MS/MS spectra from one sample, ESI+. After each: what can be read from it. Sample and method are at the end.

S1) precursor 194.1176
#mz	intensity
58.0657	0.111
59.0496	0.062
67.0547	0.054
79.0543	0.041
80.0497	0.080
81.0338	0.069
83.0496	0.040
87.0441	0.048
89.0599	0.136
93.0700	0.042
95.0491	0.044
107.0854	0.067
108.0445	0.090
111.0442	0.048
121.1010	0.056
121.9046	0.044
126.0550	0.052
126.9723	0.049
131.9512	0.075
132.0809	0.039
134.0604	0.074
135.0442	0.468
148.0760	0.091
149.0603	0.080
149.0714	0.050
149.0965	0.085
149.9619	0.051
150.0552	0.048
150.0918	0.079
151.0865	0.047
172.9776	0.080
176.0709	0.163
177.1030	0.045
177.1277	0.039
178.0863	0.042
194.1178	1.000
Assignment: Ion formula probably C11H16NO2+. (p = 0.89). tR 77 s.
Peak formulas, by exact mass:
58.0657: C3H8N+
59.0496: C3H7O+
67.0547: C5H7+
79.0543: C6H7+
80.0497: C5H6N+
81.0338: C5H5O+
83.0496: C5H7O+
87.0441: C4H7O2+
93.0700: C7H9+
95.0491: C6H7O+ loss of C5H9NO
107.0854: C8H11+ loss of C3H5NO2
108.0445: C6H6NO+ loss of C5H10O
111.0442: C6H7O2+ loss of C5H9N
121.1010: C9H13+ loss of C2H3NO2
126.0550: C6H8NO2+ loss of C5H8
132.0809: C9H10N+ loss of C2H6O2
134.0604: C8H8NO+ loss of C3H8O
135.0442: C8H7O2+ loss of C3H9N
148.0760: C9H10NO+ loss of C2H6O
149.0603: C9H9O2+ loss of C2H7N
149.0965: C10H13O+ loss of CH3NO
150.0552: C8H8NO2+ loss of C3H8
150.0918: C9H12NO+ loss of C2H4O
178.0863: C10H12NO2+ loss of CH4
194.1178: precursor
Candidates, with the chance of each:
6% 1,3-Benzodioxolylbutanamine, CCC(N)Cc1ccc2c(c1)OCO2 as [M+H]+
4% isoproterenol, CC(C)NCC(O)c1ccc(O)c(O)c1 as [M+H-H2O]+
90% none of these

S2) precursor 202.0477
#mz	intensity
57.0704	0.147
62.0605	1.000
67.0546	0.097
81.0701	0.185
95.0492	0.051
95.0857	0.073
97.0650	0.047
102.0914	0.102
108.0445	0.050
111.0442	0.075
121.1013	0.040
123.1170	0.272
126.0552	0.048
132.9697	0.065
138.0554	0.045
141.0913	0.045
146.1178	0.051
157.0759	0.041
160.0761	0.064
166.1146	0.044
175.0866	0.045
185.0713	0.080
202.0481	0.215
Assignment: The ion is C9H9NNaO3+. This ion alone may not settle the call. tR 77 s.

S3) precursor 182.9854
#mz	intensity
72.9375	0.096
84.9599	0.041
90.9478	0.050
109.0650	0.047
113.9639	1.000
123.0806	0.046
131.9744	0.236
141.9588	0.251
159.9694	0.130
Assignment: Likely inorganic or metal-containing ion. (p = 0.80). tR 82 s.

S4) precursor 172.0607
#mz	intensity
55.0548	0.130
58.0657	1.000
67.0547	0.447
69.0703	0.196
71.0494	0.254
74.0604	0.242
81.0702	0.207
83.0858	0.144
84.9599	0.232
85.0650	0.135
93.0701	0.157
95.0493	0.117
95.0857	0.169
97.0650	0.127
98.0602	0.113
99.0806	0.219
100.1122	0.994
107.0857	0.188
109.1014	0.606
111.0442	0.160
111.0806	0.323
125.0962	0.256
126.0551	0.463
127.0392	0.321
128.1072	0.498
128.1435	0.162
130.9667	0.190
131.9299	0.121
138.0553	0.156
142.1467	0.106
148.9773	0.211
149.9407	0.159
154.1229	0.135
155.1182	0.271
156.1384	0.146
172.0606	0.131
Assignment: Ion formula probably C7H10NO4+. Some main peaks are unassigned, so the spectrum may be mixed. tR 82 s.

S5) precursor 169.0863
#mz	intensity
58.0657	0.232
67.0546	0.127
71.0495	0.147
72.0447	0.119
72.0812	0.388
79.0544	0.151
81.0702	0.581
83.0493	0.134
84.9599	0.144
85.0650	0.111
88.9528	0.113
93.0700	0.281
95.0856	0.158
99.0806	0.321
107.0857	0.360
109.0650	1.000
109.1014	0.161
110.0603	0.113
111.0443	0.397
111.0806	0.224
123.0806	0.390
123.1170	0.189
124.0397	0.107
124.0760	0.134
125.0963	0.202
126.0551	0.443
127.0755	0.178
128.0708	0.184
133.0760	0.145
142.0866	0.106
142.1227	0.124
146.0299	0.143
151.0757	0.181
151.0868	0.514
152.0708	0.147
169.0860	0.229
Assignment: Ion C9H13O3+, likely [M+H]+ of C9H12O3; structure open. (p = 0.85). tR 82 s.
Peak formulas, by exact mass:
67.0546: C5H7+
71.0495: C4H7O+ loss of C5H6O2
79.0544: C6H7+ loss of C3H6O3
81.0702: C6H9+ loss of C3H4O3
83.0493: C5H7O+ loss of C4H6O2
85.0650: C5H9O+ loss of C4H4O2
93.0700: C7H9+ loss of C2H4O3
95.0856: C7H11+ loss of C2H2O3
99.0806: C6H11O+ loss of C3H2O2
107.0857: C8H11+ loss of CH2O3
109.0650: C7H9O+ loss of C2H4O2
111.0443: C6H7O2+ loss of C3H6O
111.0806: C7H11O+ loss of C2H2O2
123.0806: C8H11O+ loss of CH2O2
125.0963: C8H13O+ loss of CO2
127.0755: C7H11O2+ loss of C2H2O
151.0757: C9H11O2+ loss of H2O
169.0860: precursor

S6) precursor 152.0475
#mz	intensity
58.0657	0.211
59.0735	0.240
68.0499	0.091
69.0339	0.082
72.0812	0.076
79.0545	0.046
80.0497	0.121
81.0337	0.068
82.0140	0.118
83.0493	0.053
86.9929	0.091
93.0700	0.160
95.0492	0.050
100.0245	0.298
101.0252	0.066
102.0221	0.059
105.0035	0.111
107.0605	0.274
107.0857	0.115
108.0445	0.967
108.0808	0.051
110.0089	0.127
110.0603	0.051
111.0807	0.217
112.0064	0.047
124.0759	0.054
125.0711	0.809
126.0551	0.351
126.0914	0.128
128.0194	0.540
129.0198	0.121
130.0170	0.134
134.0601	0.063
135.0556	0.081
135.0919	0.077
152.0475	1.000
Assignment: Ion formula probably C6H11KNO+. This ion alone may not settle the call. Some main peaks are unassigned, so the spectrum may be mixed. tR 85 s.

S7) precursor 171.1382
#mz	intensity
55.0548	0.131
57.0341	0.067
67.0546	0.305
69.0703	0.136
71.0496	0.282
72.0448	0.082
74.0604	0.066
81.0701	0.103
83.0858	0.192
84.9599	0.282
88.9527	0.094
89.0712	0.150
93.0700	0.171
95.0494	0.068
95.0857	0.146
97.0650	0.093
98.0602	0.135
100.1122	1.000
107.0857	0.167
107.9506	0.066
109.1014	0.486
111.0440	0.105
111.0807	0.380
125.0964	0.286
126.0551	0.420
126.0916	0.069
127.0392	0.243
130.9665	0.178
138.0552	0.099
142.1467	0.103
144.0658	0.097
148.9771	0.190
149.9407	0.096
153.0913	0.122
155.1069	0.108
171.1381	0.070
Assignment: Ion C10H19O2+, likely [M+H]+ of C10H18O2; structure open. tR 85 s.

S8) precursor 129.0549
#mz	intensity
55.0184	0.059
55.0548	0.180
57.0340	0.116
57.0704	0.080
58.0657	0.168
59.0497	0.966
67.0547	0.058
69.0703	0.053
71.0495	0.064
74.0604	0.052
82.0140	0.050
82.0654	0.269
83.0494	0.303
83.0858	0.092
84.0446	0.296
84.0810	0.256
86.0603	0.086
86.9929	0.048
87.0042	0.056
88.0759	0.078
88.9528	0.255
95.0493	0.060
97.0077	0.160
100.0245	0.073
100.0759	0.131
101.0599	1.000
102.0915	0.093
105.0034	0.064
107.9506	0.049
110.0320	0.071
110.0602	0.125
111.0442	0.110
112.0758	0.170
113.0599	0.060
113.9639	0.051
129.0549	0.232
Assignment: Neutral losses: H2O to 111.0442, CO to 101.0599, CH2O2 to 83.0494, C2H2O3 to 55.0548. Small ions: 113.0599 C6H9O2+, 111.0442 C6H7O2+, 101.0599 C5H9O2+, 95.0493 C6H7O+, 84.0446 C4H6NO+, 83.0494 C5H7O+, 71.0495 C4H7O+, 69.0703 C5H9+, 67.0547 C5H7+, 57.0340 C3H5O+. Commonly read as 84.0446 (glutamate or glutamine fragment), though other structures fit. Formula: undetermined. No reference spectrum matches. tR 86 s.

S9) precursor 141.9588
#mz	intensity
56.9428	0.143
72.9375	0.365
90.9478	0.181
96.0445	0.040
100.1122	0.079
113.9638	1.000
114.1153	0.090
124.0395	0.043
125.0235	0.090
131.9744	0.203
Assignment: Likely inorganic or metal-containing ion. (p = 0.80). tR 86 s.

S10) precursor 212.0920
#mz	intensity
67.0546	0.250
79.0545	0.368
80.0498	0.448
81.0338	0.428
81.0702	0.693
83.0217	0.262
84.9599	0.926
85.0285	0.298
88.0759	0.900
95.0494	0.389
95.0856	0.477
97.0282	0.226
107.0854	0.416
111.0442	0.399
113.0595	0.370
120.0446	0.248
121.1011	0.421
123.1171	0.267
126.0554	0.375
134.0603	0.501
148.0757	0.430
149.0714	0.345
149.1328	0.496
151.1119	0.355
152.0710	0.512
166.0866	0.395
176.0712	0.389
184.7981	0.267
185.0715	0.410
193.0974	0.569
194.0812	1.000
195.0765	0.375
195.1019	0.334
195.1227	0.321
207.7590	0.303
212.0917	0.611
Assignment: Neutral losses: H2O to 194.0812, C2H4O2 to 152.0710, CH2O2 + H2O to 148.0757, C5H8O4 to 80.0498. Small ions: 166.0866 C9H12NO2+, 152.0710 C8H10NO2+, 126.0554 C6H8NO2+, 113.0595 C6H9O2+, 111.0442 C6H7O2+, 107.0854 C8H11+, 97.0282 C5H5O2+, 95.0856 C7H11+, 95.0494 C6H7O+, 88.0759 C4H10NO+, 85.0285 C4H5O2+, 81.0702 C6H9+, 81.0338 C5H5O+, 80.0498 C5H6N+, 79.0545 C6H7+, 67.0546 C5H7+. Formula: undetermined. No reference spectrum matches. tR 86 s.

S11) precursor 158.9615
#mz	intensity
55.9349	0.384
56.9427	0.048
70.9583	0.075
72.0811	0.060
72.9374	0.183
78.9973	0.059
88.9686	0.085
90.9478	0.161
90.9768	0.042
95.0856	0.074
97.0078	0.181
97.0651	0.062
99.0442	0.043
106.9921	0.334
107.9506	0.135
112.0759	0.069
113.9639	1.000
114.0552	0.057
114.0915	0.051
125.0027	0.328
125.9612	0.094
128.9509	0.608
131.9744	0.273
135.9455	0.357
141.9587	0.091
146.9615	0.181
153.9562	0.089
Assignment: Likely inorganic or metal-containing ion. (p = 0.80). tR 87 s.

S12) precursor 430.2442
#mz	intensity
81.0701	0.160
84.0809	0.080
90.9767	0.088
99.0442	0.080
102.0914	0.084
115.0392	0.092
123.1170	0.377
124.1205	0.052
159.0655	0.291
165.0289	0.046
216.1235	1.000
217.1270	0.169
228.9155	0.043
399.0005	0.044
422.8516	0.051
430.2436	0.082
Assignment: [M+H]+ of C21H35NO8, probably COC(=O)CCC(=O)OCCN1C(C)(C)CC(OC(=O)CCC(=O)OC)CC1(C)C. Class: Carboxylic acids and derivatives. (p = 0.76). tR 92 s.
Peak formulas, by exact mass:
81.0701: C6H9+
84.0809: C5H10N+ tetrahydropyridinium (piperidine type)
99.0442: C5H7O2+
102.0914: C5H12NO+
115.0392: C5H7O3+ (piece *C(=O)CCC(=O)OC)
123.1170: C9H15+
159.0655: C7H11O4+ (piece *CCOC(=O)CCC(=O)OC)
216.1235: C10H18NO4+
430.2436: precursor
Candidates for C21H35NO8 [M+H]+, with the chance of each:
76% COC(=O)CCC(=O)OCCN1C(C)(C)CC(OC(=O)CCC(=O)OC)CC1(C)C
24% none of these

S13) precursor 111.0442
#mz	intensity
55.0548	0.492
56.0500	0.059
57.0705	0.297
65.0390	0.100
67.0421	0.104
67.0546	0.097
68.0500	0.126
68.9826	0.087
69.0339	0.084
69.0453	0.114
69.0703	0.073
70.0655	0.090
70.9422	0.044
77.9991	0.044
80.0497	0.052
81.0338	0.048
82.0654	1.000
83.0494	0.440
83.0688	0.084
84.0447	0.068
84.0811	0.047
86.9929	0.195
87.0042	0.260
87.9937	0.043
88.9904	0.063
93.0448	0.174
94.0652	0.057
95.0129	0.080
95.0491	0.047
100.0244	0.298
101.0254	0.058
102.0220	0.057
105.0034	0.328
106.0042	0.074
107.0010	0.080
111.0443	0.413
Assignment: Ion C6H7O2+, likely [M+H]+ of C6H6O2; structure open. tR 92 s.

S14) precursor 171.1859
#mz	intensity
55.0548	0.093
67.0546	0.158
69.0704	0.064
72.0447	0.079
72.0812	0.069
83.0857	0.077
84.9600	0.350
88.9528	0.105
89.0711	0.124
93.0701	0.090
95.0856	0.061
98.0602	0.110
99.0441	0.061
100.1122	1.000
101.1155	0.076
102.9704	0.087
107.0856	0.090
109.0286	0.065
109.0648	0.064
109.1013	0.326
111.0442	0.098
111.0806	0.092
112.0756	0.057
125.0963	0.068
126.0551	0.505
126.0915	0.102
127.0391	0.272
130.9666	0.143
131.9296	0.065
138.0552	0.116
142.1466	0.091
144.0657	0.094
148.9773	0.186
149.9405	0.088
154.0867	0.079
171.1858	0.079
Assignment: Ion C10H23N2+, likely [M+H]+ of C10H22N2; structure open. Some main peaks are unassigned, so the spectrum may be mixed. tR 93 s.

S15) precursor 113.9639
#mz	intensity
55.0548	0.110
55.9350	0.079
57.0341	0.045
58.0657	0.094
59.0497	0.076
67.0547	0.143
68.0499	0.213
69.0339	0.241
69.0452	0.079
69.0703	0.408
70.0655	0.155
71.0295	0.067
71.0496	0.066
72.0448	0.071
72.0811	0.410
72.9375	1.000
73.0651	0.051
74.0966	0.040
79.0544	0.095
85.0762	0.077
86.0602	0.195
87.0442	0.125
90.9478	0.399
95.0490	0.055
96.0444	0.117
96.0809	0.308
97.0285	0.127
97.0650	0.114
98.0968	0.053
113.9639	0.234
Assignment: Likely iron adduct ion: FeC2H4NO+. A better scan would help confirm this. (p = 0.95). tR 94 s.

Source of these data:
Organism or sample type: Homo sapiens
Acquired on: Q Exactive
Material: human milk
Tags: Human milk, Breastmilk
